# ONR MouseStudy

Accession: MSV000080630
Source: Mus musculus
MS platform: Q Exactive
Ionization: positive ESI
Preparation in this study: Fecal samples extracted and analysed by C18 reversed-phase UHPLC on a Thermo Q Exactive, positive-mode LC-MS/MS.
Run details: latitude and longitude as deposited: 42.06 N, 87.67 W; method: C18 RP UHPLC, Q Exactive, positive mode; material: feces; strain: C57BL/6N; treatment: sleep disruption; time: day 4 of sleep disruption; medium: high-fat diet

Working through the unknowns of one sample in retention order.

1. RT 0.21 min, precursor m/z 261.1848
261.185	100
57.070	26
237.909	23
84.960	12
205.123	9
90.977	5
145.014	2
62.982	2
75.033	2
Neutral losses: C4H8 to 205.123. Tentative composition C17H25O2+. This scan alone may not settle the call.

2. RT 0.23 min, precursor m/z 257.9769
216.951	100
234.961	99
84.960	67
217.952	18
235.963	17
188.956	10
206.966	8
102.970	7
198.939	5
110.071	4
Likely inorganic or metal-containing ion.

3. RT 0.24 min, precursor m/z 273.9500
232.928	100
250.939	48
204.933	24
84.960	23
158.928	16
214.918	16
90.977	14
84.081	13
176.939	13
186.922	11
Likely inorganic or metal-containing ion.

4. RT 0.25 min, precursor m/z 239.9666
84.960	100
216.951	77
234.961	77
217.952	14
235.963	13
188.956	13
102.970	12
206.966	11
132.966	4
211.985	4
Likely inorganic or metal-containing ion.

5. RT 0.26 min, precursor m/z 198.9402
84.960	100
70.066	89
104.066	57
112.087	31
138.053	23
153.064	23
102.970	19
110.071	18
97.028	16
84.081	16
Likely calcium adduct ion: CaCH3O9+.

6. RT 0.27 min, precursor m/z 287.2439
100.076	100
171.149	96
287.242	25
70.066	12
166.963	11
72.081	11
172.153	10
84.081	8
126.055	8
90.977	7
[M+H]+ of C14H30N4O2, probably N1,N12-Diacetylspermine, CC(=O)NCCCNCCCCNCCCNC(C)=O. Class: Carboximidic acids and derivatives.
Chance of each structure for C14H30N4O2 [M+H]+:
0.70 N1,N12-Diacetylspermine, CC(=O)NCCCNCCCCNCCCNC(C)=O
0.30 not listed

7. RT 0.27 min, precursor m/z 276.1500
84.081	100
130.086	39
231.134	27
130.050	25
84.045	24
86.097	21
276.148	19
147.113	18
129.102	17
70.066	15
Small ions: 147.113 C6H15N2O2+, 86.097 C5H12N+, 84.081 C5H10N+, 70.066 C4H8N+. No formula scored well. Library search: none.

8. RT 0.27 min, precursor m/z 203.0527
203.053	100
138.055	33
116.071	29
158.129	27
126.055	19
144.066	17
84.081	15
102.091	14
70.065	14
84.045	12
Small ions: 84.045 C4H6NO+. No formula scored well. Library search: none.

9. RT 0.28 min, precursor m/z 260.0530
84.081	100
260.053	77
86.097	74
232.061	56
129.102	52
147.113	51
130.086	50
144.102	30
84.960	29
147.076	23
Tentative composition C8H15KNO6+. Another ion of the same compound would help confirm this.

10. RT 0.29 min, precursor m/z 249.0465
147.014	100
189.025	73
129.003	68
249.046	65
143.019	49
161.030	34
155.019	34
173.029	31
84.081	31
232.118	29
Neutral losses: C2H4O2 to 189.025. No formula scored well. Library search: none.

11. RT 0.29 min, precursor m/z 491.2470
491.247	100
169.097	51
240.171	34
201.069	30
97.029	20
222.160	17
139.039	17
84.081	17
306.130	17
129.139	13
Small ions: 139.039 C7H7O3+, 129.139 C7H17N2+, 97.029 C5H5O2+, 84.081 C5H10N+. No formula scored well. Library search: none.

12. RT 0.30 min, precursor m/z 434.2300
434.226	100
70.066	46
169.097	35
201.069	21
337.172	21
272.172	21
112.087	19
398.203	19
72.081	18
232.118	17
Small ions: 169.097 C8H13N2O2+, 112.087 C5H10N3+, 72.081 C4H10N+, 70.066 C4H8N+. No formula scored well. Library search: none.

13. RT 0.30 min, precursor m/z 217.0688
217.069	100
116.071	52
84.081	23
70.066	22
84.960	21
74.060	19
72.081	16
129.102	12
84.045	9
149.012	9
Small ions: 84.045 C4H6NO+, 74.060 C3H8NO+, 70.066 C4H8N+. No formula scored well. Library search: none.

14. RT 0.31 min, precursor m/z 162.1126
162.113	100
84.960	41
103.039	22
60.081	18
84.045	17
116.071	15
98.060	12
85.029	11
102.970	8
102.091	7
Neutral losses: C2H6O to 116.071, C3H9N to 103.039, C2H4O2 to 102.091. Ion formula C7H16NO3+; adduct and structure open.

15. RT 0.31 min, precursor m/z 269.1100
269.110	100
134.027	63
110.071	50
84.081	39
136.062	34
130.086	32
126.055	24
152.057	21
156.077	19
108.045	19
Likely formula C10H18N2O5 ([M+Na]+, ion C10H18N2NaO5+). Another ion of the same compound would help confirm this.

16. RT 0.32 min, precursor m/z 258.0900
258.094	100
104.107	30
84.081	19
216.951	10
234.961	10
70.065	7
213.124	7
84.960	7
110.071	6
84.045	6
Small ions: 104.107 C5H14NO+, 84.081 C5H10N+, 84.045 C4H6NO+, 70.065 C4H8N+. No formula scored well. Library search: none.

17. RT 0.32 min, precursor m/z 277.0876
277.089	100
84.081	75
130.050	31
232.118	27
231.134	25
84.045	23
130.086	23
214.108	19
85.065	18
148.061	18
Small ions: 85.065 C5H9O+. No formula scored well. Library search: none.

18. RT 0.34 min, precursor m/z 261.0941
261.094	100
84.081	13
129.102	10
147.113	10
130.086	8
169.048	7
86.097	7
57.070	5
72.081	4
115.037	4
Neutral losses: C6H10O4 to 115.037. Small ions: 86.097 C5H12N+, 84.081 C5H10N+, 57.070 C4H9+. No formula scored well. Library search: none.

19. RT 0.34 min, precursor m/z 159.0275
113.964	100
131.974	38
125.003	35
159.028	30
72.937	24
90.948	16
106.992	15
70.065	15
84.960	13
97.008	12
Likely inorganic or metal-containing ion.

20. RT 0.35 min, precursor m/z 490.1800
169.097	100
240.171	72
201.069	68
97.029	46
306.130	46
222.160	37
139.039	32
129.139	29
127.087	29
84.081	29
Small ions: 129.139 C7H17N2+, 97.029 C5H5O2+, 84.081 C5H10N+. No formula scored well. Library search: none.

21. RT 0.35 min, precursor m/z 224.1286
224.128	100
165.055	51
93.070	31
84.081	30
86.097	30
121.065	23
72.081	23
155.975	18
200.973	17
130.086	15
Neutral losses: C3H9N to 165.055. Ion formula C12H18NO3+; adduct and structure open. This scan alone may not settle the call.

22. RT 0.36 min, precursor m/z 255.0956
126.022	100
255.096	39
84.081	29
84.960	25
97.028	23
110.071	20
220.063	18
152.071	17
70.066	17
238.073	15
Ion formula C9H16N2NaO5+; adduct and structure open. Another ion of the same compound would help confirm this.

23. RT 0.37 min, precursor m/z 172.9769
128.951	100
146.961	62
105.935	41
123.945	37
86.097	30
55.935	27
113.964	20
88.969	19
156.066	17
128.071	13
Likely inorganic or metal-containing ion.

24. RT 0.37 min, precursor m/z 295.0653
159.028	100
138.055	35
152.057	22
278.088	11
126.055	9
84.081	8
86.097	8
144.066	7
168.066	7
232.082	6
Small ions: 144.066 C6H10NO3+, 86.097 C5H12N+, 84.081 C5H10N+. No formula scored well. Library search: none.

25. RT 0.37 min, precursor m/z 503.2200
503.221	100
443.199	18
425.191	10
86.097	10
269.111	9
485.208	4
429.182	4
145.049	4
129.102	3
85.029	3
Neutral losses: H2O to 485.208, C2H4O2 to 443.199. Small ions: 86.097 C5H12N+, 85.029 C4H5O2+. No formula scored well. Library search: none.

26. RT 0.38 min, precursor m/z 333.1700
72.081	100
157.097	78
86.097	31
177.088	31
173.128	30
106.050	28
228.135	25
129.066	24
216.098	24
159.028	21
Small ions: 157.097 C7H13N2O2+, 129.066 C5H9N2O2+, 106.050 C3H8NO3+, 86.097 C5H12N+, 72.081 C4H10N+. No formula scored well. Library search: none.

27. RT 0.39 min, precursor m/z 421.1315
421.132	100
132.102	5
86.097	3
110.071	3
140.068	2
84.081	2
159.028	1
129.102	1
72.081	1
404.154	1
Small ions: 132.102 C6H14NO2+, 110.071 C5H8N3+, 86.097 C5H12N+, 84.081 C5H10N+, 72.081 C4H10N+. No formula scored well. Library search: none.

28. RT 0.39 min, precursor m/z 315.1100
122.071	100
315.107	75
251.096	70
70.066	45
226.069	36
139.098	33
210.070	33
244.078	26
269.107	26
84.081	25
Small ions: 84.081 C5H10N+, 70.066 C4H8N+. No formula scored well. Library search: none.

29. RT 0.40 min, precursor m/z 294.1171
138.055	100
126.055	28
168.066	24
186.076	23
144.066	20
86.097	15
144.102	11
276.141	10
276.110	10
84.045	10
Tentatively N-Acetylmuramic Acid, CC(=O)NC1C(O)OC(CO)C(O)C1OC(C)C(=O)O (C11H19NO8, [M+H]+).
Chance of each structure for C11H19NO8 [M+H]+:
0.68 N-Acetylmuramic Acid, CC(=O)NC1C(O)OC(CO)C(O)C1OC(C)C(=O)O
0.32 not listed

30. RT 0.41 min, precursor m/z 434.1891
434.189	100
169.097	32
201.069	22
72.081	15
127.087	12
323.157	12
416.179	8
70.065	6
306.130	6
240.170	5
Neutral losses: H2O to 416.179. Likely formula C17H31N5O4S2 ([M+H]+, ion C17H32N5O4S2+).
